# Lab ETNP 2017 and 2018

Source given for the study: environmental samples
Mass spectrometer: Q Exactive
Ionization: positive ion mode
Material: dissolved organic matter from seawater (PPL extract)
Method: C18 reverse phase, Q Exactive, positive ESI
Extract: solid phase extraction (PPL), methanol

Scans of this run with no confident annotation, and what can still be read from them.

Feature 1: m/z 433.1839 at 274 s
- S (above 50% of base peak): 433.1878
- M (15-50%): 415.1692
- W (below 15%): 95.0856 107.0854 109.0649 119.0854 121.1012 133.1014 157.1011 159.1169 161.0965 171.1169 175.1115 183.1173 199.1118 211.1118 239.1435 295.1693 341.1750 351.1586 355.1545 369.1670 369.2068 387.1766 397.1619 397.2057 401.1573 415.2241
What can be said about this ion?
Reads as metal adduct ion.

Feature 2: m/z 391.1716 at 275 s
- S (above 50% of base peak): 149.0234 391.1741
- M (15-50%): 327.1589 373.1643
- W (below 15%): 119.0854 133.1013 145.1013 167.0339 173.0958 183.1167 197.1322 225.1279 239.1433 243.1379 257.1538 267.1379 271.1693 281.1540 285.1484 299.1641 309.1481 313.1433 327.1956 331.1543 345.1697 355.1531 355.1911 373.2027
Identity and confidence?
Fragments with one fitting formula: 145.1013 C11H13+, 133.1013 C10H13+, 119.0854 C9H11+. Formula candidates: C19H28NaO7+, score 0.35.

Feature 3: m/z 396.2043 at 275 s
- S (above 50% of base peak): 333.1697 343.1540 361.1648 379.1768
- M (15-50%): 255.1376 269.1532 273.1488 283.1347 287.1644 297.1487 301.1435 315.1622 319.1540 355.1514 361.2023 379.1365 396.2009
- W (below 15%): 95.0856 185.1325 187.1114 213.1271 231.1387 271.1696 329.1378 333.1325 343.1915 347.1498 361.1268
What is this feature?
Fragments with one fitting formula: 95.0856 C7H11+.

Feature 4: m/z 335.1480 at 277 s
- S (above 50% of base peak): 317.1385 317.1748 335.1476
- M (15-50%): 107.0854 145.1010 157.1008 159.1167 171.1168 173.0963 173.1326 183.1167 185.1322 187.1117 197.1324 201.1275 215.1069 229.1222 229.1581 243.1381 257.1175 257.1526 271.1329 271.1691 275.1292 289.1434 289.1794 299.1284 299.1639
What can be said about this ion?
Composition C18H23O6+; not identified further.
Peaks: m/z 107.0854 C8H11+; m/z 145.1010 C11H13+ (C7H10O6 lost); m/z 157.1008 C12H13+ (C6H10O6 lost); m/z 159.1167 C12H15+ (C6H8O6 lost); m/z 171.1168 C13H15+ (C5H8O6 lost); m/z 173.0963 C12H13O+ (C6H10O5 lost); m/z 173.1326 C13H17+ (C5H6O6 lost); m/z 183.1167 C14H15+ (C4H8O6 lost); m/z 185.1322 C14H17+ (C4H6O6 lost); m/z 187.1117 C13H15O+ (C5H8O5 lost); m/z 197.1324 C15H17+ (C3H6O6 lost); m/z 201.1275 C14H17O+ (C4H6O5 lost); m/z 215.1069 C14H15O2+ (C4H8O4 lost); m/z 229.1222 C15H17O2+ (C3H6O4 lost); m/z 229.1581 C16H21O+ (C2H2O5 lost); m/z 243.1381 C16H19O2+ (C2H4O4 lost); m/z 257.1175 C16H17O3+ (C2H6O3 lost); m/z 271.1329 C17H19O3+ (CH2O2 + H2O lost); m/z 289.1434 C17H21O4+ (CH2O2 lost); m/z 299.1284 C18H19O4+ (2 H2O lost); m/z 317.1385 C18H21O5+ (H2O lost); m/z 335.1476 precursor

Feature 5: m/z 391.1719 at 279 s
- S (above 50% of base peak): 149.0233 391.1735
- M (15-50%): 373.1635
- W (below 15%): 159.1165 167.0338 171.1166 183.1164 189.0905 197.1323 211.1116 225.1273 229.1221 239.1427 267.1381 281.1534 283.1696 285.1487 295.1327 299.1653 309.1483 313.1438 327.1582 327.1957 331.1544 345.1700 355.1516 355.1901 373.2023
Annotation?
Probably not a sample metabolite as such: calcium adduct ion, CaC16H33NO5S+.

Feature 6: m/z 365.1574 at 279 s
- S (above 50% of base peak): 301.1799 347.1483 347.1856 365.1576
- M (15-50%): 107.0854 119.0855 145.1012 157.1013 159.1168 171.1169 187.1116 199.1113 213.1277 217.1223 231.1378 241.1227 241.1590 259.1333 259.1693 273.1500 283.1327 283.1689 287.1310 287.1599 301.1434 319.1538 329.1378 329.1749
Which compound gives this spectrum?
C19H25O7+; most likely C19H24O7 as [M+H]+. No structure assigned.
Peaks: m/z 107.0854 C8H11+; m/z 119.0855 C9H11+; m/z 145.1012 C11H13+; m/z 157.1013 C12H13+; m/z 159.1168 C12H15+; m/z 171.1169 C13H15+ (C6H10O7 lost); m/z 187.1116 C13H15O+ (C6H10O6 lost); m/z 199.1113 C14H15O+ (C5H10O6 lost); m/z 213.1277 C15H17O+ (C4H8O6 lost); m/z 217.1223 C14H17O2+ (C5H8O5 lost); m/z 231.1378 C15H19O2+ (C4H6O5 lost); m/z 241.1227 C16H17O2+ (C3H8O5 lost); m/z 241.1590 C17H21O+ (C2H4O6 lost); m/z 259.1333 C16H19O3+ (C3H6O4 lost); m/z 259.1693 C17H23O2+ (C2H2O5 lost); m/z 283.1327 C18H19O3+ (CH6O4 lost); m/z 301.1434 C18H21O4+ (CH2O2 + H2O lost); m/z 319.1538 C18H23O5+ (CH2O2 lost); m/z 329.1378 C19H21O5+ (2 H2O lost); m/z 347.1483 C19H23O6+ (H2O lost); m/z 365.1576 precursor

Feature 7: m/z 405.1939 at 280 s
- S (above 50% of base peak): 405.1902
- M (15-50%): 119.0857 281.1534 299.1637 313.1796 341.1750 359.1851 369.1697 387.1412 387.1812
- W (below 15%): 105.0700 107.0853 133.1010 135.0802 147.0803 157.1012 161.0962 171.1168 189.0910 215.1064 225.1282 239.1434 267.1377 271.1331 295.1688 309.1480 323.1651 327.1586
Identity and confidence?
Fragments with one fitting formula: 171.1168 C13H15+, 157.1012 C12H13+, 135.0802 C9H11O+, 133.1010 C10H13+, 119.0857 C9H11+, 107.0853 C8H11+, 105.0700 C8H9+.

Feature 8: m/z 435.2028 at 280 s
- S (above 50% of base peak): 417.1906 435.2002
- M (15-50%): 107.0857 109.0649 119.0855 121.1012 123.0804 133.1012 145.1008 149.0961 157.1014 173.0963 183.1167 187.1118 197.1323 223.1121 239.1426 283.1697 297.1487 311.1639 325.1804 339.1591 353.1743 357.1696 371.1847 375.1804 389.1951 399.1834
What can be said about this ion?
Ion formula probably C24H27N4O4+.
Peaks: m/z 107.0857 C8H11+; m/z 109.0649 C7H9O+; m/z 119.0855 C9H11+; m/z 121.1012 C9H13+; m/z 123.0804 C8H11O+; m/z 133.1012 C10H13+; m/z 145.1008 C11H13+; m/z 149.0961 C10H13O+; m/z 157.1014 C12H13+; m/z 173.0963 C12H13O+; m/z 183.1167 C14H15+; m/z 187.1118 C13H15O+; m/z 197.1323 C15H17+; m/z 223.1121 C16H15O+; m/z 239.1426 C17H19O+ (C7H8N4O3 lost); m/z 283.1697 C19H23O2+ (C5H4N4O2 lost); m/z 297.1487 C19H21O3+ (C5H6N4O lost); m/z 311.1639 C20H23O3+ (C4H4N4O lost); m/z 325.1804 C21H25O3+ (C3H2N4O lost); m/z 339.1591 C21H23O4+ (C3H4N4 lost); m/z 353.1743 C22H25O4+ (C2H2N4 lost); m/z 357.1696 C19H23N3O4+•; m/z 371.1847 C20H25N3O4+•; m/z 375.1804 C22H23N4O2+ (C2H4O2 lost); m/z 417.1906 C24H25N4O3+ (H2O lost); m/z 435.2002 precursor
Structure candidates for C24H26N4O4 [M+H]+, most likely first: Cc1cc(N=Cc2c(CO)cnc(C)c2O)c(N=Cc2c(CO)cnc(C)c2O)cc1C 0.23; none of these 0.77

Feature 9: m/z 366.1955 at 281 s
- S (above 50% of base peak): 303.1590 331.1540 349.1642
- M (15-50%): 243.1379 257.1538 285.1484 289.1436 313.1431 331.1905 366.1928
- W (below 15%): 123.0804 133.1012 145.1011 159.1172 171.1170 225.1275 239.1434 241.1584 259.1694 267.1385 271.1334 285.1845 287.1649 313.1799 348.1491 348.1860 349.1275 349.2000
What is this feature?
Probably not a sample metabolite as such: calcium adduct ion, CaC18H32NO4+.

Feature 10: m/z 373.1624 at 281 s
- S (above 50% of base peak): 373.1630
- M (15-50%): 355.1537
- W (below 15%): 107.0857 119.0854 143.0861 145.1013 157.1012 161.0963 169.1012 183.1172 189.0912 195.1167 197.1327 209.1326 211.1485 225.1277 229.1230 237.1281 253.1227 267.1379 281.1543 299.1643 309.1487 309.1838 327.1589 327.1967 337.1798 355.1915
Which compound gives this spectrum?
Composition C19H26NaO6+; not identified further. Another ion of the same compound would help confirm this.
Peaks: m/z 107.0857 C8H11+; m/z 119.0854 C9H11+; m/z 143.0861 C11H11+; m/z 145.1013 C11H13+; m/z 157.1012 C12H13+; m/z 161.0963 C11H13O+; m/z 169.1012 C13H13+; m/z 183.1172 C14H15+ (C5H11NaO6 lost); m/z 189.0912 C12H13O2+ (C7H13NaO4 lost); m/z 195.1167 C15H15+ (C4H11NaO6 lost); m/z 197.1327 C15H17+ (C4H9NaO6 lost); m/z 209.1326 C16H17+ (C3H9NaO6 lost); m/z 211.1485 C16H19+ (C3H7NaO6 lost); m/z 225.1277 C16H17O+ (C3H9NaO5 lost); m/z 229.1230 C15H17O2+ (C4H9NaO4 lost); m/z 237.1281 C17H17O+ (C2H9NaO5 lost); m/z 253.1227 C17H17O2+ (C2H9NaO4 lost); m/z 267.1379 C18H19O2+ (CH7NaO4 lost); m/z 281.1543 C19H21O2+ (H5NaO4 lost); m/z 299.1643 C19H23O3+ (H3NaO3 lost); m/z 373.1630 precursor

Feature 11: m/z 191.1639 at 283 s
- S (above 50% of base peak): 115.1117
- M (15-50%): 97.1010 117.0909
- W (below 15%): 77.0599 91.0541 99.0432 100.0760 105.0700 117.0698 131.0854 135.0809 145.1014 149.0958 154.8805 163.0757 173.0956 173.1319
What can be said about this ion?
C10H23O3+; most likely C10H22O3 as [M+H]+. No structure assigned. Class: Organooxygen compounds. A better scan would help confirm this.
Peaks: m/z 97.1010 C7H13+ (C3H10O3 lost); m/z 115.1117 C7H15O+ (C3H8O2 lost); m/z 117.0909 C6H13O2+ (C4H10O lost)

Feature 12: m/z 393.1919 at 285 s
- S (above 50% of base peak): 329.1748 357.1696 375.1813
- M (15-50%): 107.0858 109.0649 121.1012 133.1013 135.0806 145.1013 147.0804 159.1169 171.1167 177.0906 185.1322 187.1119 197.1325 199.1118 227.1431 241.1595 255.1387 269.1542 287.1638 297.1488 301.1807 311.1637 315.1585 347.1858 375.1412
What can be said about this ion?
Probably not a sample metabolite as such: calcium adduct ion, CaC17H36NO4Cl+.

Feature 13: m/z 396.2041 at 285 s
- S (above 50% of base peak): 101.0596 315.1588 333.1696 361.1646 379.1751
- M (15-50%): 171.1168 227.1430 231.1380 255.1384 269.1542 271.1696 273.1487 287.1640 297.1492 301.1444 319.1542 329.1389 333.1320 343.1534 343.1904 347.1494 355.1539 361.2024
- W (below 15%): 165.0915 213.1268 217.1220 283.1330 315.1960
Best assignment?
Fragments with one fitting formula: 171.1168 C13H15+, 165.0915 C10H13O2+, 101.0596 C5H9O2+.

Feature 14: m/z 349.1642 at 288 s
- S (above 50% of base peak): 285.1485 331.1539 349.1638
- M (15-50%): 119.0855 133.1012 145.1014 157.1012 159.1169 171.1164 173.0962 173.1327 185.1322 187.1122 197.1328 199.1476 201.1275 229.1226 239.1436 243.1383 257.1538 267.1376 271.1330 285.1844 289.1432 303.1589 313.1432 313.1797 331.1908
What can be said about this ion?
C19H25O6+; most likely C19H24O6 as [M+H]+. No structure assigned.
Peaks: m/z 119.0855 C9H11+; m/z 133.1012 C10H13+; m/z 145.1014 C11H13+; m/z 157.1012 C12H13+ (C7H12O6 lost); m/z 159.1169 C12H15+ (C7H10O6 lost); m/z 171.1164 C13H15+ (C6H10O6 lost); m/z 173.0962 C12H13O+ (C7H12O5 lost); m/z 173.1327 C13H17+ (C6H8O6 lost); m/z 185.1322 C14H17+ (C5H8O6 lost); m/z 187.1122 C13H15O+ (C6H10O5 lost); m/z 197.1328 C15H17+ (C4H8O6 lost); m/z 199.1476 C15H19+ (C4H6O6 lost); m/z 201.1275 C14H17O+ (C5H8O5 lost); m/z 229.1226 C15H17O2+ (C4H8O4 lost); m/z 239.1436 C17H19O+ (C2H6O5 lost); m/z 243.1383 C16H19O2+ (C3H6O4 lost); m/z 257.1538 C17H21O2+ (C2H4O4 lost); m/z 267.1376 C18H19O2+ (CH6O4 lost); m/z 271.1330 C17H19O3+ (C2H6O3 lost); m/z 285.1485 C18H21O3+ (CH2O2 + H2O lost); m/z 289.1432 C17H21O4+ (C2H4O2 lost); m/z 303.1589 C18H23O4+ (CH2O2 lost); m/z 313.1432 C19H21O4+ (2 H2O lost); m/z 331.1539 C19H23O5+ (H2O lost); m/z 349.1638 precursor

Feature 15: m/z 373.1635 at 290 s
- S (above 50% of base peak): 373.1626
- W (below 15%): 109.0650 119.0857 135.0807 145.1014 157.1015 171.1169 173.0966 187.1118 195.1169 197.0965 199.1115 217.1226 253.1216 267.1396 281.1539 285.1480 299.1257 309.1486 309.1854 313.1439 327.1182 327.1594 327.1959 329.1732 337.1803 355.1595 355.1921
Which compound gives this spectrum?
Ion formula probably C19H26NaO6+. Another ion of the same compound would help confirm this.
Peaks: m/z 109.0650 C7H9O+; m/z 119.0857 C9H11+; m/z 135.0807 C9H11O+; m/z 145.1014 C11H13+; m/z 157.1015 C12H13+; m/z 171.1169 C13H15+; m/z 173.0966 C12H13O+; m/z 187.1118 C13H15O+ (C6H11NaO5 lost); m/z 195.1169 C15H15+ (C4H11NaO6 lost); m/z 197.0965 C14H13O+ (C5H13NaO5 lost); m/z 199.1115 C14H15O+ (C5H11NaO5 lost); m/z 217.1226 C14H17O2+ (C5H9NaO4 lost); m/z 253.1216 C17H17O2+ (C2H9NaO4 lost); m/z 281.1539 C19H21O2+ (H5NaO4 lost); m/z 285.1480 C18H21O3+ (CH5NaO3 lost); m/z 299.1257 C16H20NaO4+ (C3H6O2 lost); m/z 313.1439 C19H21O4+ (H5NaO2 lost); m/z 329.1732 C18H26NaO4+ (CO2 lost); m/z 373.1626 precursor

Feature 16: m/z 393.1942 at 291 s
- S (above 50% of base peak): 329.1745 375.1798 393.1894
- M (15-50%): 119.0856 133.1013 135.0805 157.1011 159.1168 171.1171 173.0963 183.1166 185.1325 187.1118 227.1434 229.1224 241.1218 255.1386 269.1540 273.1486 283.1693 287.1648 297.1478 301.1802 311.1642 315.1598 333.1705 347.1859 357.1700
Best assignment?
Probably not a sample metabolite as such: calcium adduct ion, CaC17H36NO4Cl+.

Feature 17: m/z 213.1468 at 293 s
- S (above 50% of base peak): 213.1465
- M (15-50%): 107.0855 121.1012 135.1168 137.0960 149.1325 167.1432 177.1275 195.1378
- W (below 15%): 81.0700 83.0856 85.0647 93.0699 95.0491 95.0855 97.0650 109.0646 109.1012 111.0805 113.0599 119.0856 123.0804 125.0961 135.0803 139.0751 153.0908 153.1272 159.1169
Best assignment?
Fragments with one fitting formula: 167.1432 C11H19O+, 153.1272 C10H17O+, 149.1325 C11H17+, 137.0960 C9H13O+, 135.1168 C10H15+, 125.0961 C8H13O+, 123.0804 C8H11O+, 121.1012 C9H13+, 113.0599 C6H9O2+, 111.0805 C7H11O+, 109.1012 C8H13+, 109.0646 C7H9O+, 107.0855 C8H11+, 97.0650 C6H9O+, 95.0855 C7H11+, 95.0491 C6H7O+, 93.0699 C7H9+, 85.0647 C5H9O+, 83.0856 C6H11+, 81.0700 C6H9+.

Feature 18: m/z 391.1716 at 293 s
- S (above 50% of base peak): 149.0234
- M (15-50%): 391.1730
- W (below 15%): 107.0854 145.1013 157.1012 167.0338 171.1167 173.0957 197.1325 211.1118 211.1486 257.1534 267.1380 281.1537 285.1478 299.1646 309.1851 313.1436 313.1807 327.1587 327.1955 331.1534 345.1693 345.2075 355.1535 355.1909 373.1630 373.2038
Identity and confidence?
Probably not a sample metabolite as such: calcium adduct ion, CaC16H33NO5S+.

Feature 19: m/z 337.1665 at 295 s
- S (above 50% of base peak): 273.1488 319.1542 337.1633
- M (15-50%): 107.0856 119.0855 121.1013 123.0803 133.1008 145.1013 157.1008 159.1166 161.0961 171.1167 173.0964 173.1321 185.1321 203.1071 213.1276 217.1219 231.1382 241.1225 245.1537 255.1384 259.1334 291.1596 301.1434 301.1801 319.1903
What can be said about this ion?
Fragments with one fitting formula: 173.1321 C13H17+, 171.1167 C13H15+, 159.1166 C12H15+, 157.1008 C12H13+, 145.1013 C11H13+, 133.1008 C10H13+, 123.0803 C8H11O+, 121.1013 C9H13+, 119.0855 C9H11+, 107.0856 C8H11+.
